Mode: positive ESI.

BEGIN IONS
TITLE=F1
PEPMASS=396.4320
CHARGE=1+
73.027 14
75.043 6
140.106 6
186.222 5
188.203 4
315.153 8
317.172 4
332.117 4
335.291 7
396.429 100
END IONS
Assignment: Small ions: 75.043 C3H7O2+. Eluted at 379 s.

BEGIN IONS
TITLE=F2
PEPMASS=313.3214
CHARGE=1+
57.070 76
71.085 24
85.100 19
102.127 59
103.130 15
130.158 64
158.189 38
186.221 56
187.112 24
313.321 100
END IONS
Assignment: Likely formula C19H40N2O ([M+H]+, ion C19H41N2O+). This scan alone may not settle the call. Confidence 0.74. Eluted at 404 s.
Annotated peaks: 57.070 C4H9+; 71.085 C5H11+; 85.100 C6H13+; 102.127 C6H16N+; 130.158 C8H20N+; 186.221 C12H28N+; 313.321 C19H41N2O+ (precursor)
Chance of each structure for C19H40N2O [M+H]+: 0.12 N-[3-(dimethylamino)propyl]tetradecanamide, CCCCCCCCCCCCCC(=O)NCCCN(C)C; 0.11 octadecylurea, CCCCCCCCCCCCCCCCCCNC(N)=O; 0.77 other

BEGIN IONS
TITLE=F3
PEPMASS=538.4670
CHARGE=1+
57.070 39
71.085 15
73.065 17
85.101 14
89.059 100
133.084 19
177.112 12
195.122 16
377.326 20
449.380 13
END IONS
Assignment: Likely formula C29H60O7 ([M+NH4]+, ion C29H64NO7+). Confidence 0.75. Eluted at 492 s.
Annotated peaks: 57.070 C4H9+; 71.085 C5H11+; 73.065 C4H9O+; 85.101 C6H13+; 195.122 C8H19O5+; 377.326 C21H45O5+
Chance of each structure for C29H60O7 [M+NH4]+: 0.37 CCCCCCCCCCCCCCCCCOCCOCCOCCOCCOCCOCCO; 0.14 CCCCCCCCCCCCCOCCOCCOCCOCCOCCOCCOCCCC; 0.07 CCCCCCCCCCOCCOCCOCCOCCOCCOCCOCCCCCCC; 0.42 other

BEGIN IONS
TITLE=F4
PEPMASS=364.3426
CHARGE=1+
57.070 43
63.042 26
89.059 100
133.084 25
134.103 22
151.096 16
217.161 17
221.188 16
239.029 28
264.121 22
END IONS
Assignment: Best ion formula, uncertain: C20H46NO4+. Much of the strong signal is not assigned to this ion. Eluted at 395 s.

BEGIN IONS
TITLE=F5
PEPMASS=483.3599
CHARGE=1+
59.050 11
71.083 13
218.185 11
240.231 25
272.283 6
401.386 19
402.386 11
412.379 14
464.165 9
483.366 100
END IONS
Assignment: Small ions: 59.050 C3H7O+. Eluted at 509 s.

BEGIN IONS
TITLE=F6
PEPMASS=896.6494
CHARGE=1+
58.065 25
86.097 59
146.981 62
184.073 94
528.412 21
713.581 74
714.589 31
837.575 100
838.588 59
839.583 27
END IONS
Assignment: Best ion formula, uncertain: C52H92NNaO7P+. Confidence 0.56. Eluted at 510 s.
Annotated peaks: 58.065 C3H8N+; 86.097 C5H12N+; 146.981 C2H5NaO4P+; 528.412 C28H60NNaO4P+; 714.589 C43H82NNaO3P+; 837.575 C49H83NaO7P+ loss of C3H9N; 838.588 C49H84NaO7P+•; 839.583 C48H83NNaO7P+•

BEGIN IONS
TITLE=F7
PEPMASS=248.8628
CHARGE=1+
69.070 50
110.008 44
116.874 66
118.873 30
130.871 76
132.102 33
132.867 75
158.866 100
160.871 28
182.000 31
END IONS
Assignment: Reads as inorganic or metal-containing ion. Confidence 0.65. Eluted at 888 s.

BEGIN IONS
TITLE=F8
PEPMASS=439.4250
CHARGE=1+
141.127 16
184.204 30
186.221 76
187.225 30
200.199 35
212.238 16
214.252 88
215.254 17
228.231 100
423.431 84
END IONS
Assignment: Ranked ion formulas (unconfirmed): C27H55N2O2+ (54% of fragment height). Eluted at 494 s.

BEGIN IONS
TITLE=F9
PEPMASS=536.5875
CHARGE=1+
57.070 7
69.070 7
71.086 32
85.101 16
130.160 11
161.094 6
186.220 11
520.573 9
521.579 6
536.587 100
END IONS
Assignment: Small ions: 85.101 C6H13+, 71.086 C5H11+, 69.070 C5H9+, 57.070 C4H9+. Eluted at 541 s.

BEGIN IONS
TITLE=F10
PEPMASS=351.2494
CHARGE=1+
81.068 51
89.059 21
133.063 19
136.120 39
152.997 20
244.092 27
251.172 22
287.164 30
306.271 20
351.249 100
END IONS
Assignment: Small ions: 89.059 C4H9O2+. Eluted at 434 s.

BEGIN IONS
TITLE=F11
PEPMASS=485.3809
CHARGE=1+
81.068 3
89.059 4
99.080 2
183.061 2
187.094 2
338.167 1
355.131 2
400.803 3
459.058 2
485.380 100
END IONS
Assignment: Best ion formula, uncertain: C26H54NaO6+. This ion alone may not settle the call. Eluted at 492 s.

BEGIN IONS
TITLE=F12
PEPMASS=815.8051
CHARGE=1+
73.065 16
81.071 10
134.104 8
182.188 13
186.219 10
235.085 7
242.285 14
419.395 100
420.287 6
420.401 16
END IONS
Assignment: Best ion formula, uncertain: C50H104N4NaO2+. This ion alone may not settle the call. Confidence 0.76. Eluted at 587 s.
Annotated peaks: 73.065 C4H9O+; 242.285 C16H36N+; 419.395 C25H52N2NaO+

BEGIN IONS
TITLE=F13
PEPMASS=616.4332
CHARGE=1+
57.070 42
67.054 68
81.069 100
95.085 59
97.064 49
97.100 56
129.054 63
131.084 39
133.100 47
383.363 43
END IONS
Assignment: Composition C33H63NO7P+; not identified further. Likely class: Glycerophospholipids. This scan alone may not settle the call. Confidence 0.95. Eluted at 477 s.
Annotated peaks: 57.070 C4H9+; 67.054 C5H7+; 81.069 C6H9+; 95.085 C7H11+; 97.064 C6H9O+; 129.054 C6H9O3+; 133.100 C10H13+

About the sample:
Species: Tunicata
MS platform: 6545 Q-TOF LC/MS
Preparation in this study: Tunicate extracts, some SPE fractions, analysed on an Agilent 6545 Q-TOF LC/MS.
Material: tunicate
Method: Agilent 6545 Q-TOF LC/MS
Data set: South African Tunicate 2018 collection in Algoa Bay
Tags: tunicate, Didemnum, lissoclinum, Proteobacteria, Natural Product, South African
